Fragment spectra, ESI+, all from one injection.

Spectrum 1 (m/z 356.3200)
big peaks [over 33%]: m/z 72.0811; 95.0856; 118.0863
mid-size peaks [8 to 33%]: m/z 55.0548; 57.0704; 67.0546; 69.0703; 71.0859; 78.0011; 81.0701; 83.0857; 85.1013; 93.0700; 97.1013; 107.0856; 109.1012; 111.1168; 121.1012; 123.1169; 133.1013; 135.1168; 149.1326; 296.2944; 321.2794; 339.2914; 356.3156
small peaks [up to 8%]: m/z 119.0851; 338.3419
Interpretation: Small ions: 149.1326 C11H17+, 135.1168 C10H15+, 123.1169 C9H15+, 119.0851 C9H11+, 118.0863 C5H12NO2+, 111.1168 C8H15+, 109.1012 C8H13+, 107.0856 C8H11+, 97.1013 C7H13+, 95.0856 C7H11+, 93.0700 C7H9+, 85.1013 C6H13+, 83.0857 C6H11+, 81.0701 C6H9+, 72.0811 C4H10N+, 71.0859 C5H11+, 69.0703 C5H9+, 67.0546 C5H7+, 57.0704 C4H9+, 55.0548 C4H7+. Formula: undetermined. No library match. Retention 341 s.

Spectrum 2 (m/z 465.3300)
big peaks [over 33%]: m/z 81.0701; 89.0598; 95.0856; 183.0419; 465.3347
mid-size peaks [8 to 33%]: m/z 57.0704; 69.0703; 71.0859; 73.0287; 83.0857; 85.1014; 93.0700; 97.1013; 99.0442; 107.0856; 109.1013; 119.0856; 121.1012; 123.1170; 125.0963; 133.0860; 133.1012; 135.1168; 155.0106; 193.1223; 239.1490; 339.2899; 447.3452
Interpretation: Small ions: 135.1168 C10H15+, 123.1170 C9H15+, 119.0856 C9H11+, 109.1013 C8H13+, 107.0856 C8H11+, 99.0442 C5H7O2+, 97.1013 C7H13+, 95.0856 C7H11+, 93.0700 C7H9+, 89.0598 C4H9O2+, 85.1014 C6H13+, 83.0857 C6H11+, 81.0701 C6H9+, 73.0287 C3H5O2+, 71.0859 C5H11+, 69.0703 C5H9+, 57.0704 C4H9+. Often a marker: 89.0598 (polyethylene glycol unit); isomers are possible. Formula: undetermined. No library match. Retention 341 s.

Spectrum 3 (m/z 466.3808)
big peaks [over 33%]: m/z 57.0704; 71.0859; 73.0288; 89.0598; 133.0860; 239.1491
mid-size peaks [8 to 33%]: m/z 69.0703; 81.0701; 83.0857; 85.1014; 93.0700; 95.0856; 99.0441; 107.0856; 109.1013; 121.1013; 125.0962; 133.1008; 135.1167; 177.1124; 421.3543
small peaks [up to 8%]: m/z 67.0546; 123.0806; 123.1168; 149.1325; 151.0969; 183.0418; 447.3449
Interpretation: Tentative composition C25H53O7+. What was isolated is the M+1 isotope of that ion. Retention 342 s.

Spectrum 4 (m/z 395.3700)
big peaks [over 33%]: m/z 57.0704 [C4H9+]; 69.0703 [C5H9+]; 71.0859 [C5H11+]; 81.0701 [C6H9+]; 95.0856 [C7H11+]; 109.1013 [C8H13+]; 133.1012; 145.1013 [C11H13+]; 147.1169 [C11H15+]; 159.1170 [C12H15+]; 395.3698 [C29H47+ (precursor)]
mid-size peaks [8 to 33%]: m/z 67.0546 [C5H7+]; 83.0857 [C6H11+]; 85.1013 [C6H13+]; 93.0700 [C7H9+]; 97.1013 [C7H13+]; 105.0699 [C8H9+]; 107.0857 [C8H11+]; 111.1169 [C8H15+]; 119.0856 [C9H11+]; 121.1012; 123.1169 [C9H15+]; 131.0856 [C10H11+]; 135.1169 [C10H15+]; 149.1328 [C11H17+]; 161.1328 [C12H17+]; 173.1326 [C13H17+]; 187.1483 [C14H19+]
Interpretation: Ion C29H47+, likely [M+H-2H2O]+ of C29H50O2; structure open. Likely class: Steroids and steroid derivatives. Retention 342 s.

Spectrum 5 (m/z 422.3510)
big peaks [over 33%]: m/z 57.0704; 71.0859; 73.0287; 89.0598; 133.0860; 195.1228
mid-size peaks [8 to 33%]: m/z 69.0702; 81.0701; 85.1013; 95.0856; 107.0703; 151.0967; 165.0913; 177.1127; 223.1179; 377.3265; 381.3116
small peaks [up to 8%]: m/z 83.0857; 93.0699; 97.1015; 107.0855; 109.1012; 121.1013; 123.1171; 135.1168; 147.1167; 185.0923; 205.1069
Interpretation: Small ions: 109.1012 C8H13+, 107.0855 C8H11+, 107.0703 C4H11O3+, 97.1015 C7H13+, 95.0856 C7H11+, 93.0699 C7H9+, 89.0598 C4H9O2+, 85.1013 C6H13+, 83.0857 C6H11+, 81.0701 C6H9+, 73.0287 C3H5O2+, 71.0859 C5H11+, 69.0702 C5H9+, 57.0704 C4H9+. Often a marker: 89.0598 (polyethylene glycol unit); isomers are possible. Formula: undetermined. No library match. Retention 343 s.

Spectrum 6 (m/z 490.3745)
big peaks [over 33%]: m/z 69.0703 [C5H9+]; 81.0701 [C6H9+]; 95.0856 [C7H11+]; 143.0704 [C7H11O3+]; 199.0965 [C10H15O4+]; 217.1074 [C10H17O5+]; 313.2731 [C19H37O3+]; 455.3370 [C26H47O6+ loss of H2O + NH3]
mid-size peaks [8 to 33%]: m/z 57.0704 [C4H9+]; 71.0859 [C5H11+]; 83.0858 [C6H11+]; 93.0700 [C7H9+]; 97.0649 [C6H9O+]; 97.1013 [C7H13+]; 99.0440 [C5H7O2+]; 107.0855 [C8H11+]; 109.1013 [C8H13+]; 119.0854 [C9H11+]; 121.1012; 123.1168 [C9H15+]; 125.0598 [C7H9O2+]; 125.0960; 127.1121 [C8H15O+]; 133.1011; 135.1172 [C10H15+]; 147.1168 [C11H15+]; 161.0811 [C7H13O4+]; 201.1482 [C11H21O3+]
Interpretation: [M+NH4]+ of C26H48O7; a weak lead is CCCCCCCCCCCC(=O)OC(CO)COC(=O)CCCCCCCC(=O)OCC or something close to it. Likely class: Glycerolipids. Retention 343 s.

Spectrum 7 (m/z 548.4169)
big peaks [over 33%]: m/z 87.0442 [C4H7O2+]; 109.1013 [C8H13+]; 173.1175 [C9H17O3+]; 275.1487 [C13H23O6+]; 313.2733 [C19H37O3+]; 513.3789 [C29H53O7+ loss of H2O + NH3]
mid-size peaks [8 to 33%]: m/z 57.0705 [C4H9+]; 59.0497 [C3H7O+]; 67.0547 [C5H7+]; 69.0702 [C5H9+]; 71.0859 [C5H11+]; 74.0967 [C4H12N+]; 81.0701 [C6H9+]; 83.0857 [C6H11+]; 85.1014 [C6H13+]; 93.0700 [C7H9+]; 95.0856 [C7H11+]; 97.1012 [C7H13+]; 107.0856 [C8H11+]; 119.0855 [C9H11+]; 121.1014; 123.1169 [C9H15+]; 125.0961; 133.1011; 137.0960 [C9H13O+]; 155.1066 [C9H15O2+]; 229.1439 [C12H21O4+]; 314.2772
Interpretation: Tentative composition C29H58NO8+. Another ion of the same compound would help confirm this. Retention 343 s.

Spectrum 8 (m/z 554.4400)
big peaks [over 33%]: m/z 57.0704 [C4H9+]; 71.0859 [C5H11+]; 73.0287 [C3H5O2+]; 81.0701 [C6H9+]; 89.0598; 93.0700 [C7H9+]; 95.0493 [C6H7O+]; 95.0856 [C7H11+]; 99.0441 [C5H7O2+]; 101.0598 [C5H9O2+]; 107.0856 [C8H11+]; 109.0649 [C7H9O+]; 109.1013 [C8H13+]; 119.0856 [C9H11+]; 121.1013; 133.0859; 133.1013; 135.1169 [C10H15+]; 145.1012 [C11H13+]; 151.0755 [C9H11O2+]; 163.1119 [C11H15O+]; 175.1120 [C12H15O+]; 181.1223 [C11H17O2+]; 193.1224 [C12H17O2+]; 209.1173 [C12H17O3+]; 211.1330 [C12H19O3+]
mid-size peaks [8 to 33%]: m/z 83.0857 [C6H11+]; 85.0650 [C5H9O+]
Interpretation: Ion C32H60NO6+, likely [M+NH4]+ of C32H56O6; structure open. This scan alone may not settle the call. Retention 343 s.

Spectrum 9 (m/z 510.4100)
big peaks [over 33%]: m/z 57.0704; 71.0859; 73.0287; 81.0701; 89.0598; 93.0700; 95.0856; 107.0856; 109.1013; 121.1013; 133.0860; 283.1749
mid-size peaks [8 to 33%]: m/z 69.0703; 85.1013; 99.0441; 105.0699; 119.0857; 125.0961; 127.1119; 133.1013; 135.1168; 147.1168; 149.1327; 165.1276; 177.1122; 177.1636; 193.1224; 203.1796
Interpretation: Small ions: 165.1276 C11H17O+, 149.1327 C11H17+, 147.1168 C11H15+, 135.1168 C10H15+, 127.1119 C8H15O+, 119.0857 C9H11+, 109.1013 C8H13+, 107.0856 C8H11+, 105.0699 C8H9+, 99.0441 C5H7O2+, 95.0856 C7H11+, 93.0700 C7H9+, 89.0598 C4H9O2+, 85.1013 C6H13+, 81.0701 C6H9+, 73.0287 C3H5O2+, 71.0859 C5H11+, 69.0703 C5H9+, 57.0704 C4H9+. Often a marker: 89.0598 (polyethylene glycol unit); isomers are possible. Formula: undetermined. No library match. Retention 344 s.

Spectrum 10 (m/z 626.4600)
big peaks [over 33%]: m/z 69.0703 [C5H9+]; 81.0701 [C6H9+]; 83.0857 [C6H11+]; 93.0700 [C7H9+]; 95.0856 [C7H11+]; 97.1013 [C7H13+]; 99.0442 [C5H7O2+]; 107.0857 [C8H11+]; 109.0650 [C7H9O+]; 109.1013 [C8H13+]; 111.0805 [C7H11O+]; 119.0857 [C9H11+]; 121.1013; 123.1170 [C9H15+]; 125.0962; 133.1014; 135.1170 [C10H15+]; 137.0963 [C9H13O+]; 149.0963 [C10H13O+]; 151.1120 [C10H15O+]; 165.0913 [C10H13O2+]; 167.1069 [C10H15O2+]; 183.1019 [C10H15O3+]; 195.1017 [C11H15O3+]; 275.1642 [C17H23O3+]; 293.1749 [C17H25O4+]
mid-size peaks [8 to 33%]: m/z 105.0700 [C8H9+]; 123.0805
Interpretation: Tentative composition C35H64NO8+. Retention 344 s.

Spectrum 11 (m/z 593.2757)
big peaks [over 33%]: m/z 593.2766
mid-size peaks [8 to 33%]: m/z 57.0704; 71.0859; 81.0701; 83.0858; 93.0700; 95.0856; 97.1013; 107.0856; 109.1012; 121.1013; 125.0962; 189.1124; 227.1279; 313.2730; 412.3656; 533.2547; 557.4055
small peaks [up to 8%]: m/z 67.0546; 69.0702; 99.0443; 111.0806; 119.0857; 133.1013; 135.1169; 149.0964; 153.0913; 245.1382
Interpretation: Losses from the precursor: C2H4O2 to 533.2547. Small ions: 149.0964 C10H13O+, 135.1169 C10H15+, 119.0857 C9H11+, 111.0806 C7H11O+, 109.1012 C8H13+, 107.0856 C8H11+, 99.0443 C5H7O2+, 97.1013 C7H13+, 95.0856 C7H11+, 93.0700 C7H9+, 83.0858 C6H11+, 81.0701 C6H9+, 71.0859 C5H11+, 69.0702 C5H9+, 67.0546 C5H7+, 57.0704 C4H9+. Ranked ion formulas (unconfirmed): C34H41O9+ (score 0.32, explains 91%). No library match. Retention 344 s.

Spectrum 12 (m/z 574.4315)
big peaks [over 33%]: m/z 163.1118 [C11H15O+]; 191.1067 [C12H15O2+]; 227.1279 [C12H19O4+]; 283.1536 [C15H23O5+]; 301.1639 [C15H25O6+]; 313.2731 [C19H37O3+]; 539.3943 [C31H55O7+ loss of H2O + NH3]
mid-size peaks [8 to 33%]: m/z 57.0704 [C4H9+]; 67.0546 [C5H7+]; 71.0859 [C5H11+]; 81.0701 [C6H9+]; 83.0857 [C6H11+]; 85.1013 [C6H13+]; 95.0856 [C7H11+]; 109.1012 [C8H13+]; 111.0441 [C6H7O2+]; 121.1012; 135.1168 [C10H15+]; 139.1117 [C9H15O+]; 145.1012 [C11H13+]; 153.1275 [C10H17O+]; 181.1223 [C11H17O2+]; 209.1173 [C12H17O3+]; 245.1383 [C12H21O5+]
small peaks [up to 8%]: m/z 69.0702 [C5H9+]; 93.0700 [C7H9+]; 173.0962 [C12H13O+]; 314.2767
Interpretation: Tentative composition C31H60NO8+. Retention 345 s.

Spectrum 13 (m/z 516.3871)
big peaks [over 33%]: m/z 95.0855 [C7H11+]; 123.0804; 243.1227 [C12H19O5+]; 313.2731 [C19H37O3+]; 481.3523 [C28H49O6+ loss of H2O + NH3]
mid-size peaks [8 to 33%]: m/z 57.0704 [C4H9+]; 71.0859 [C5H11+]; 79.0544 [C6H7+]; 81.0701 [C6H9+]; 83.0857 [C6H11+]; 85.1013 [C6H13+]; 105.0699 [C8H9+]; 109.1012 [C8H13+]; 141.0910 [C8H13O2+]; 151.0754 [C9H11O2+]; 169.0860 [C9H13O3+]; 187.0965 [C9H15O4+]; 247.0569
small peaks [up to 8%]: m/z 67.0546 [C5H7+]; 69.0702 [C5H9+]; 97.1012 [C7H13+]; 99.0440; 101.0233; 123.1165 [C9H15+]; 207.1017 [C12H15O3+]; 225.1123 [C12H17O4+]; 239.2370 [C16H31O+]; 381.2030
Interpretation: Tentative composition C28H54NO7+. Retention 345 s.

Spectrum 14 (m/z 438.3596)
big peaks [over 33%]: m/z 81.0701 [C6H9+]; 95.0856 [C7H11+]; 109.1013 [C8H13+]; 165.0912 [C10H13O2+]; 375.3268 [C25H43O2+ loss of CH5NO2]; 385.3107 [C26H41O2+ loss of 2 H2O + NH3]
mid-size peaks [8 to 33%]: m/z 57.0704 [C4H9+]; 67.0546 [C5H7+]; 69.0702 [C5H9+]; 71.0859 [C5H11+]; 83.0857 [C6H11+]; 93.0700 [C7H9+]; 97.1012 [C7H13+]; 99.0441 [C5H7O2+]; 107.0856 [C8H11+]; 109.0649 [C7H9O+]; 111.0805 [C7H11O+]; 119.0856 [C9H11+]; 121.1013; 123.1169 [C9H15+]; 125.0962; 133.1012; 135.1167 [C10H15+]; 137.0961 [C9H13O+]; 151.1118 [C10H15O+]; 203.1066 [C13H15O2+]; 205.1225 [C13H17O2+]; 403.3215 [C26H43O3+ loss of H2O + NH3]
Interpretation: Ion C26H48NO4+, likely [M+NH4]+ of C26H44O4; structure open. This scan alone may not settle the call. Retention 345 s.

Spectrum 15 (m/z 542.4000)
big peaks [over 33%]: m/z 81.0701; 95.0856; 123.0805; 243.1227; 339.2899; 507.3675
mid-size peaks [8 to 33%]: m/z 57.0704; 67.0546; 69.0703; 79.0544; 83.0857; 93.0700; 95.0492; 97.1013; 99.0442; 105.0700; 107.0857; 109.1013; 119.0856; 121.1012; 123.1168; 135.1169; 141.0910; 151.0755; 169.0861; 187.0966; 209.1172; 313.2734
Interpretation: Small ions: 141.0910 C8H13O2+, 135.1169 C10H15+, 123.1168 C9H15+, 119.0856 C9H11+, 109.1013 C8H13+, 107.0857 C8H11+, 105.0700 C8H9+, 99.0442 C5H7O2+, 97.1013 C7H13+, 95.0856 C7H11+, 95.0492 C6H7O+, 93.0700 C7H9+, 83.0857 C6H11+, 81.0701 C6H9+, 79.0544 C6H7+, 69.0703 C5H9+, 67.0546 C5H7+, 57.0704 C4H9+. Formula: undetermined. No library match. Retention 346 s.

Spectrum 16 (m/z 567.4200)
big peaks [over 33%]: m/z 81.0701 [C6H9+]; 93.0699 [C7H9+]; 95.0856 [C7H11+]; 105.0700 [C8H9+]; 107.0855 [C8H11+]; 109.1013 [C8H13+]; 119.0856 [C9H11+]; 121.1012; 131.0855 [C10H11+]; 133.1012; 135.1168 [C10H15+]; 137.0961 [C9H13O+]; 145.1012 [C11H13+]; 147.1169 [C11H15+]; 149.0962 [C10H13O+]; 157.1012 [C12H13+]; 159.1169 [C12H15+]
mid-size peaks [8 to 33%]: m/z 69.0702 [C5H9+]; 99.0441 [C5H7O2+]; 123.1168 [C9H15+]; 125.0962; 143.0858 [C11H11+]; 165.0910 [C10H13O2+]; 167.1067 [C10H15O2+]; 171.1169 [C13H15+]; 173.1326 [C13H17+]; 175.1483 [C13H19+]; 197.1324 [C15H17+]
Interpretation: Ion C40H55O2+, likely [M+H]+ of C40H54O2; structure open. Likely class: Prenol lipids. Retention 347 s.
Candidates for C40H54O2 [M+H]+, with the chance of each: Diatoxanthin, CC(C#CC1=C(C)CC(O)CC1(C)C)=CC=CC(C)=CC=CC=C(C)C=CC=C(C)C=CC1=C(C)CC(O)CC1(C)C (0.10) | something else (0.90)

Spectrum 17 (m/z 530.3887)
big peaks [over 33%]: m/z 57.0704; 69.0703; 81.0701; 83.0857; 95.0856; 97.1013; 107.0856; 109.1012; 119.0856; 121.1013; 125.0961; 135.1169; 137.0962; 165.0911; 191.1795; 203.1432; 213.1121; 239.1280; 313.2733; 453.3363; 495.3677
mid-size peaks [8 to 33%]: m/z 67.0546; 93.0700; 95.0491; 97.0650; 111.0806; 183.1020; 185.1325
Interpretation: Small ions: 137.0962 C9H13O+, 135.1169 C10H15+, 119.0856 C9H11+, 111.0806 C7H11O+, 109.1012 C8H13+, 107.0856 C8H11+, 97.1013 C7H13+, 97.0650 C6H9O+, 95.0856 C7H11+, 95.0491 C6H7O+, 93.0700 C7H9+, 83.0857 C6H11+, 81.0701 C6H9+, 69.0703 C5H9+, 67.0546 C5H7+, 57.0704 C4H9+. Formula: undetermined. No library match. Retention 347 s.

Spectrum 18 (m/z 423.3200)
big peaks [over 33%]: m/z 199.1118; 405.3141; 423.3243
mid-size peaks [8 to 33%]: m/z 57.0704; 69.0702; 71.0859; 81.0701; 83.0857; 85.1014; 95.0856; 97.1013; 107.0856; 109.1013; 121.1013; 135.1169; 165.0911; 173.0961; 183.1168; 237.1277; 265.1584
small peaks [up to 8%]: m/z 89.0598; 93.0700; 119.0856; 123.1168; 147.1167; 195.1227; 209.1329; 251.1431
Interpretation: Small ions: 147.1167 C11H15+, 135.1169 C10H15+, 123.1168 C9H15+, 119.0856 C9H11+, 109.1013 C8H13+, 107.0856 C8H11+, 97.1013 C7H13+, 95.0856 C7H11+, 93.0700 C7H9+, 89.0598 C4H9O2+, 85.1014 C6H13+, 83.0857 C6H11+, 81.0701 C6H9+, 71.0859 C5H11+, 69.0702 C5H9+, 57.0704 C4H9+. Formula: undetermined. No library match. Retention 348 s.

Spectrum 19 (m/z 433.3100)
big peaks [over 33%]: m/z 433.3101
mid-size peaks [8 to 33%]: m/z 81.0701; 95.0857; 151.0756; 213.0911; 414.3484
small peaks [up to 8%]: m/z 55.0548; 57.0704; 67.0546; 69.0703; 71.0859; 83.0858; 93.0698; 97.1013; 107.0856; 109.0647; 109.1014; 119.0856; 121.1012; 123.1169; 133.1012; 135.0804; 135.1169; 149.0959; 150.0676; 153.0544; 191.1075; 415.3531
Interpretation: Ranked ion formulas (unconfirmed): C30H41O2+ (score 0.62, explains 86%). Assuming C30H41O2+: fragment formulas: 213.0911 C14H13O2+, 191.1075 C12H15O2+, 151.0756 C9H11O2+, 149.0959 C10H13O+, 135.1169 C10H15+, 135.0804 C9H11O+, 123.1169 C9H15+, 119.0856 C9H11+, 109.1014 C8H13+, 109.0647 C7H9O+, 107.0856 C8H11+, 97.1013 C7H13+, 95.0857 C7H11+, 93.0698 C7H9+, 83.0858 C6H11+, 81.0701 C6H9+, 71.0859 C5H11+, 69.0703 C5H9+, 67.0546 C5H7+, 57.0704 C4H9+, 55.0548 C4H7+. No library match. Retention 349 s.

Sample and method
Source: Homo sapiens
MS platform: Q Exactive
Preparation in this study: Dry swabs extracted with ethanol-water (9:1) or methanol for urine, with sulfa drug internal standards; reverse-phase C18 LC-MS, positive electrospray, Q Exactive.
This injection: extract: ethanol-water (9:1); method: C18 positive ESI, Q Exactive; clinical group: healthy; material: feces
Project: Amerindians UrbanizationGradient
Accession: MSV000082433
